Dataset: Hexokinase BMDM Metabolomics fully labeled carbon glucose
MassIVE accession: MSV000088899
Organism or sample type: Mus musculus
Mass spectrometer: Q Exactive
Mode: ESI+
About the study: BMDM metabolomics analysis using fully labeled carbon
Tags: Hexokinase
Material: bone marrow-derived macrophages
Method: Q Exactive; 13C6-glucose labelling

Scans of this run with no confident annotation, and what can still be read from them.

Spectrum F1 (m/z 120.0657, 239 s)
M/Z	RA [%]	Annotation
56.0498	3
60.0447	100	C2H6NO+ (C2H4O2 lost)
74.0602	7	C3H8NO+ (CH2O2 lost)
79.0212	12
79.0288	5
89.8781	3
92.0577	18
102.0548	15	C4H8NO2+ (H2O lost)
120.0658	9	C4H10NO3+ precursor
Interpretation: [M+H]+ of C4H9NO3; best candidate, uncertain: COC(=O)C(N)CO. Class: Carboxylic acids and derivatives. (p = 0.68).
Chance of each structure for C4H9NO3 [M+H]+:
COC(=O)C(N)CO: 0.68
something else: 0.32

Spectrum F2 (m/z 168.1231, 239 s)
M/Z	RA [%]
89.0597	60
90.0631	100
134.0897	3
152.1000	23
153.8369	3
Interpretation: Ion formula C6H18NO4+; adduct and structure open. Some main peaks are unassigned, so the spectrum may be mixed.

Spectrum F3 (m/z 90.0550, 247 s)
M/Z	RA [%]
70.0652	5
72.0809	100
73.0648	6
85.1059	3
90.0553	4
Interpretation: Best ion formula, uncertain: C3H8NO2+. Some main peaks are unassigned, so the spectrum may be mixed.

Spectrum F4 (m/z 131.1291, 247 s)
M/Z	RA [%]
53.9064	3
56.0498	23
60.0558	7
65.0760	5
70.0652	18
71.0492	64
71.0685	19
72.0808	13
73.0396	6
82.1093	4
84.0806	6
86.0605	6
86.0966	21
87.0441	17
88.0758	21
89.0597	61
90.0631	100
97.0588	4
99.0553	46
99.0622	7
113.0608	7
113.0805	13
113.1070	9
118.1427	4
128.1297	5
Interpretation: Ion formula C5H15N4+; adduct and structure open.

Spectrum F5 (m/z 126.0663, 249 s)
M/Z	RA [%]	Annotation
81.0448	100	C4H5N2+ (CH3NO lost)
82.0525	16
83.0855	10
98.0967	7
99.0557	7	C4H7N2O+ (HCN lost)
108.0445	6
108.0556	14	C5H6N3+ (H2O lost)
109.0636	23	C5H7N3+•
126.0661	49	C5H8N3O+ precursor
Interpretation: [M+H]+ of C5H7N3O; best candidate, uncertain: (NE)-N-[2-(1H-imidazol-5-yl)ethylidene]hydroxylamine, ON=CCc1cnc[nH]1. (p = 0.56).
Chance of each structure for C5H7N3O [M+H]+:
(NE)-N-[2-(1H-imidazol-5-yl)ethylidene]hydroxylamine, ON=CCc1cnc[nH]1: 0.56
something else: 0.44

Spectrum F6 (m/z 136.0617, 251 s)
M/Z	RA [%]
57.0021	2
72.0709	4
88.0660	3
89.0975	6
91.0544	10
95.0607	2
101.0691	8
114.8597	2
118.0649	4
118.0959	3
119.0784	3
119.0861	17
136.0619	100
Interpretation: Best ion formula, uncertain: C5H6N5+.

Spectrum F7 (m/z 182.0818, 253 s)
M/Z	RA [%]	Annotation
55.0545	21	C4H7+
59.0494	12	C3H7O+
83.0857	73	C6H11+ (C3HNO3 lost)
93.0699	22	C7H9+ (C2H3NO3 lost)
100.1121	100
111.8753	14
123.0544	13
136.0754	24	C8H10NO+ (CH2O2 lost)
138.0941	15
154.0865	39	C8H12NO2+ (CO lost)
182.0813	41	C9H12NO3+ precursor
Interpretation: Ion formula C9H12NO3+; adduct and structure open. (p = 1.00).
Chance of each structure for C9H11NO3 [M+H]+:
Tyrosine, NC(Cc1ccc(O)cc1)C(=O)O: 0.13
CC12C(=O)N=C(O)C1C1CCC2O1: 0.05
something else: 0.82

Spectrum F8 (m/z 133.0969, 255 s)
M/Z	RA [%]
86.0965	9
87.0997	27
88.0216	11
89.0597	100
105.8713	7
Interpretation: Fragments with one fitting formula: 89.0597 C4H9O2+, 86.0965 C5H12N+. Tentative formulas, best first: C5H13N2O2+ (score 0.09, explains 54%).

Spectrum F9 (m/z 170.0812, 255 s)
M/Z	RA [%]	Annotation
68.0497	5	C4H6N+
70.0653	12	C4H8N+
76.9395	4
85.0664	6
86.0502	18
87.0818	7
88.0578	5
88.0660	10
89.0597	100	C4H9O2+ (C4H3NO lost)
90.0630	23
90.0733	5
91.0638	98
107.0228	4
111.0918	30
116.0803	14
117.0642	19
130.0863	8
132.0909	8
134.0600	29	C8H8NO+ (2 H2O lost)
134.0910	36
135.0658	4
135.0745	27
135.0907	8
152.0706	92	C8H10NO2+ (H2O lost)
152.1012	53
153.1010	28
170.0812	6	C8H12NO3+ precursor
Interpretation: C8H12NO3+; most likely C8H11NO3 as [M+H]+. No structure assigned. (p = 0.79).
Chance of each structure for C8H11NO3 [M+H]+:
pyridoxine, Cc1ncc(CO)c(CO)c1O: 0.32
2,5-bis(hydroxymethyl)-4-methylpyridin-3-ol, Cc1c(CO)cnc(CO)c1O: 0.04
something else: 0.64

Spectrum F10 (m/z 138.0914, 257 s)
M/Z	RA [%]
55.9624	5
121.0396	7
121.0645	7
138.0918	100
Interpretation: Ion formula C8H12NO+; adduct and structure open.

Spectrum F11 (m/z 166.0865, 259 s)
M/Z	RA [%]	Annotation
59.0494	7	C3H7O+
87.0441	100	C4H7O2+ (C5H5N lost)
89.0598	7
120.0809	30	C8H10N+ (CH2O2 lost)
124.0868	11
131.0700	12
166.0864	9	C9H12NO2+ precursor
Interpretation: Tentatively Phenylalanine, NC(Cc1ccccc1)C(=O)O or a related isomer (C9H11NO2, [M+H]+). (p = 0.54).
Chance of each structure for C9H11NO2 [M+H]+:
Phenylalanine, NC(Cc1ccccc1)C(=O)O: 0.49
phenyl-Alanine, CC(Nc1ccccc1)C(=O)O: 0.05
something else: 0.46

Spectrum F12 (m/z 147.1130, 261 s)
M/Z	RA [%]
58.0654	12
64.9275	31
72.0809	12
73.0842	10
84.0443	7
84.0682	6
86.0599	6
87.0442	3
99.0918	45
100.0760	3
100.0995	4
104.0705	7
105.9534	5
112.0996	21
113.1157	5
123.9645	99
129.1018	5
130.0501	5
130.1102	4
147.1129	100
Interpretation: Ion formula C6H15N2O2+; adduct and structure open.

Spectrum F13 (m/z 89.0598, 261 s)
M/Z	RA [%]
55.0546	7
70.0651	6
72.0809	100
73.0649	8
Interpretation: Best ion formula, uncertain: C4H9O2+. A better scan would help confirm this. Some main peaks are unassigned, so the spectrum may be mixed.

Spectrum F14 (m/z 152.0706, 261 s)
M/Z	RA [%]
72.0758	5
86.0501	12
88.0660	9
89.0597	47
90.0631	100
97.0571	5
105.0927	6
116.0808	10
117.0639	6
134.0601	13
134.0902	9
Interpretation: Best ion formula, uncertain: C8H10NO2+. Some main peaks are unassigned, so the spectrum may be mixed.

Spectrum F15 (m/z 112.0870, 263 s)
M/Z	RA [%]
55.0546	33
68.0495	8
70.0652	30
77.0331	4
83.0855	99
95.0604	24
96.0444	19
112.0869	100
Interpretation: C5H10N3+; most likely C5H9N3 as [M+H]+. No structure assigned.

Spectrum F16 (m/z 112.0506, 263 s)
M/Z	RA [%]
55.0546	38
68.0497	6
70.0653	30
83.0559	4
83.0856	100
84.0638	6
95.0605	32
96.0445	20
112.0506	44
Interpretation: C4H6N3O+; most likely C4H5N3O as [M+H]+. No structure assigned.
